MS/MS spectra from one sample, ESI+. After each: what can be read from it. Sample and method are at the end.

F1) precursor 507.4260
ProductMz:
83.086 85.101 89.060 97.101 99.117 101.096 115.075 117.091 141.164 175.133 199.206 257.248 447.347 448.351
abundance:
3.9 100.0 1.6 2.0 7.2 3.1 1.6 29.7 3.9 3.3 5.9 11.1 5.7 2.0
Ion C28H59O7+, likely [M+H]+ of C28H58O7; structure open. Class: Organooxygen compounds. Retention 354 s.
Ranked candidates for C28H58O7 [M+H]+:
  CCCCCCCCCCOCC(C)OCC(C)OCC(C)OCC(C)OCC(C)OCC(C)O (in silico) (13%)
  not listed (87%)
Peak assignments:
  m/z 257.248 C16H33O2+
  m/z 199.206 C13H27O+
  m/z 117.091 C6H13O2+
  m/z 99.117 C7H15+
  m/z 85.101 C6H13+

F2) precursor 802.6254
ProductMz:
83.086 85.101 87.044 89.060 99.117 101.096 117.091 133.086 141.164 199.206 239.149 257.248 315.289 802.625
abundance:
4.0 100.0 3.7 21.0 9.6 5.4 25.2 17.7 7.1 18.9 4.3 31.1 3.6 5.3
Ion C41H88NO13+, likely [M+NH4]+ of C41H84O13; structure open. Retention 354 s.
Ranked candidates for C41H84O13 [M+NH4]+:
  CCCCCCCCCCOCC(C)OCC(C)OCC(C)OCC(C)OCC(C)OCC(C)OCC(C)OCCOCCOCCOCCOCCO (in silico) (19%)
  not listed (81%)
Peak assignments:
  m/z 802.625 C41H88NO13+ (precursor)
  m/z 257.248 C16H33O2+
  m/z 239.149 C10H23O6+
  m/z 199.206 C13H27O+
  m/z 141.164 C10H21+
  m/z 133.086 C6H13O3+
  m/z 117.091 C6H13O2+
  m/z 101.096 C6H13O+
  m/z 99.117 C7H15+
  m/z 89.060 C4H9O2+
  m/z 85.101 C6H13+
  m/z 83.086 C6H11+

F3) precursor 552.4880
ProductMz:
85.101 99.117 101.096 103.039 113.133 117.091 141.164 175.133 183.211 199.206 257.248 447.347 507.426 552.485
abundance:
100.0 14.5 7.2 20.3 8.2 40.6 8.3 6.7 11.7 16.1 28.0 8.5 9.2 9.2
[M+NH4]+ of C30H62O7; a weak lead is CCCCCCCCCCCCOCC(C)OCC(C)OCC(C)OCC(C)OCC(C)OCC(C)O or something close to it. Class: Organooxygen compounds. Retention 355 s.
Ranked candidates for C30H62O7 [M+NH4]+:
  CCCCCCCCCCCCOCC(C)OCC(C)OCC(C)OCC(C)OCC(C)OCC(C)O (10%)
  not listed (90%)
Peak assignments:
  m/z 552.485 C30H66NO7+ (precursor)
  m/z 507.426 C28H59O7+
  m/z 257.248 C16H33O2+
  m/z 199.206 C13H27O+
  m/z 183.211 C13H27+
  m/z 175.133 C9H19O3+
  m/z 141.164 C10H21+
  m/z 117.091 C6H13O2+
  m/z 113.133 C8H17+
  m/z 103.039 C4H7O3+
  m/z 101.096 C6H13O+
  m/z 99.117 C7H15+
  m/z 85.101 C6H13+

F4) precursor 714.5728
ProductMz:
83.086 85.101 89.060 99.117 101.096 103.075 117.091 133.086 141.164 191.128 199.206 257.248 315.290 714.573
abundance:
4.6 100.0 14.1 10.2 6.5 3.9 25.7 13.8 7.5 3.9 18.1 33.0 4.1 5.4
[M+NH4]+ of C37H76O11; a weak lead is CCCCCCCCCCCCCCCCCOCCOCCOCCOCCOCCOCCOCCOCCOCCOCCO or something close to it. Class: Organooxygen compounds. This scan alone may not settle the call. Retention 356 s.
Peak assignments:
  m/z 714.573 C37H80NO11+ (precursor)
  m/z 315.290 C19H39O3+
  m/z 257.248 C16H33O2+
  m/z 199.206 C13H27O+
  m/z 141.164 C10H21+
  m/z 117.091 C6H13O2+
  m/z 101.096 C6H13O+
  m/z 99.117 C7H15+
  m/z 85.101 C6H13+
  m/z 83.086 C6H11+

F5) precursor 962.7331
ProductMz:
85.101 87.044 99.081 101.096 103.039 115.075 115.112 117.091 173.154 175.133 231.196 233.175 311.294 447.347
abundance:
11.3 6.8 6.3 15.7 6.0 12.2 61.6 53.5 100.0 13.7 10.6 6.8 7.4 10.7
Best ion formula, uncertain: C49H104NO16+. Retention 357 s.
Ranked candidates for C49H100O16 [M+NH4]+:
  CCCCOCC(C)OCC(C)OCC(C)OCC(C)OCC(C)OCC(C)OCC(C)OCC(C)OCC(C)OCC(C)OCC(C)OCC(C)OCC(C)OCC(C)OCC(C)O (in silico) (13%)
  not listed (87%)
Peak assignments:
  m/z 447.347 C28H47O4+
  m/z 311.294 C20H39O2+
  m/z 233.175 C12H25O4+
  m/z 231.196 C13H27O3+
  m/z 175.133 C9H19O3+
  m/z 173.154 C10H21O2+
  m/z 117.091 C6H13O2+
  m/z 115.112 C7H15O+
  m/z 115.075 C6H11O2+
  m/z 103.039 C4H7O3+
  m/z 101.096 C6H13O+
  m/z 99.081 C6H11O+
  m/z 87.044 C4H7O2+
  m/z 85.101 C6H13+

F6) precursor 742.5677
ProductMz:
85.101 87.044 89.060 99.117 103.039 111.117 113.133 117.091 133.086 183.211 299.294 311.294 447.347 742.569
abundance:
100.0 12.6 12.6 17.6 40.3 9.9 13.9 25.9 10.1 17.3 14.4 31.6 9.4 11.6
Ion C38H80NO12+, likely [M+NH4]+ of C38H76O12; structure open. This scan alone may not settle the call. Retention 357 s.
Ranked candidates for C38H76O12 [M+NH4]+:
  CCCCCCCCCCCCCCCCCCOCCOCCOCCOCCOCCOCCOCCOCCOCCOCC(=O)O (40%)
  not listed (60%)
Peak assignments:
  m/z 742.569 C38H80NO12+ (precursor)
  m/z 311.294 C20H39O2+
  m/z 299.294 C19H39O2+
  m/z 183.211 C13H27+
  m/z 133.086 C6H13O3+
  m/z 117.091 C6H13O2+
  m/z 113.133 C8H17+
  m/z 111.117 C8H15+
  m/z 103.039 C4H7O3+
  m/z 99.117 C7H15+
  m/z 89.060 C4H9O2+
  m/z 87.044 C4H7O2+
  m/z 85.101 C6H13+

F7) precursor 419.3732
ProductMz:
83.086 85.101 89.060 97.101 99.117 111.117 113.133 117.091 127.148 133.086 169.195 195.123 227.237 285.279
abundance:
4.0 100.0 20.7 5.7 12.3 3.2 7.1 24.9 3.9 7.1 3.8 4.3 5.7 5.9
[M+H]+ of C24H50O5; a weak lead is CCCCCCCCCCCCOCC(C)OCC(C)OCC(C)OCC(C)O or something close to it. Class: Organooxygen compounds. Retention 357 s.
Ranked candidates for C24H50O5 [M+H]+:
  CCCCCCCCCCCCOCC(C)OCC(C)OCC(C)OCC(C)O (52%)
  2-[2-[2-(2-dodecoxypropoxy)propoxy]propoxy]propan-1-ol, CCCCCCCCCCCCOC(C)COC(C)COC(C)COC(C)CO (10%)
  not listed (38%)
Peak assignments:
  m/z 285.279 C18H37O2+
  m/z 227.237 C15H31O+
  m/z 195.123 C8H19O5+
  m/z 117.091 C6H13O2+
  m/z 113.133 C8H17+
  m/z 99.117 C7H15+
  m/z 97.101 C7H13+
  m/z 85.101 C6H13+
  m/z 83.086 C6H11+

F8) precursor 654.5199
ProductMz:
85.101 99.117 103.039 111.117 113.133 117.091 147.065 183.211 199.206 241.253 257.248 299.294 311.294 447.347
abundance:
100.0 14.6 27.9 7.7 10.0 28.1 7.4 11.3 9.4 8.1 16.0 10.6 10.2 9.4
Best ion formula, uncertain: C40H68N3O4+. Retention 358 s.
Peak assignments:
  m/z 447.347 C28H47O4+
  m/z 311.294 C20H39O2+
  m/z 299.294 C19H39O2+
  m/z 257.248 C16H33O2+
  m/z 241.253 C16H33O+
  m/z 199.206 C13H27O+
  m/z 183.211 C13H27+
  m/z 147.065 C6H11O4+
  m/z 117.091 C6H13O2+
  m/z 113.133 C8H17+
  m/z 111.117 C8H15+
  m/z 103.039 C4H7O3+
  m/z 99.117 C7H15+
  m/z 85.101 C6H13+

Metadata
Organism: Amycolatopsis
Instrument: Q-Exactive
Preparation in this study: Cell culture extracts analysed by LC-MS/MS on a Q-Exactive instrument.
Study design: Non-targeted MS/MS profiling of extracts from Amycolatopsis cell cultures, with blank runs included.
Material: cell culture extract
Method: Q-Exactive LC-MS/MS
Dataset: Amycolatopsis Extracts
